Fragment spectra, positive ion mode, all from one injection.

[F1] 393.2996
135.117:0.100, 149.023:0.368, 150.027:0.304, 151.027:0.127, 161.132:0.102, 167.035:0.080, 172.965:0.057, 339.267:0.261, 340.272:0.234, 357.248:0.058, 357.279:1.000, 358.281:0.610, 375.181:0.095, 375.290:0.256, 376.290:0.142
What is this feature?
By mass alone: 161.132 C12H17+, 135.117 C10H15+. No formula scored well. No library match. Observed at 7.2 min.

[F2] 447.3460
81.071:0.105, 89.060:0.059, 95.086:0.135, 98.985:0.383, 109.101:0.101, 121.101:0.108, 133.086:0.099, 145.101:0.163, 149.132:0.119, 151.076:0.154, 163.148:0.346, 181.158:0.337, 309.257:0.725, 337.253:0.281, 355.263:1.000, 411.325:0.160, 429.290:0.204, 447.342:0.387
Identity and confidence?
By mass alone: 163.148 C12H19+, 149.132 C11H17+, 145.101 C11H13+, 133.086 C6H13O3+, 121.101 C9H13+, 109.101 C8H13+, 95.086 C7H11+, 89.060 C4H9O2+. No formula scored well. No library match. Observed at 7.2 min.

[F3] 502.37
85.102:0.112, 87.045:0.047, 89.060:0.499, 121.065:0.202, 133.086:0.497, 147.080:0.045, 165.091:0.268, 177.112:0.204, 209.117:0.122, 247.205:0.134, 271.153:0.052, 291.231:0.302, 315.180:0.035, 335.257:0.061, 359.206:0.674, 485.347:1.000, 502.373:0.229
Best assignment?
By mass alone: 133.086 C6H13O3+, 121.065 C8H9O+, 89.060 C4H9O2+, 85.102 C6H13+. Possible markers: 133.086 (polyethylene glycol unit), 89.060 (polyethylene glycol unit). No formula scored well. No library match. Observed at 7.2 min.

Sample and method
Species: Homo sapiens
Mass spectrometer: Q Exactive
Study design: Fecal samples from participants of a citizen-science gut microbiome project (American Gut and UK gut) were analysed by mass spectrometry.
Run details: method: Q Exactive; material: feces
Project: AMG SeedGrant
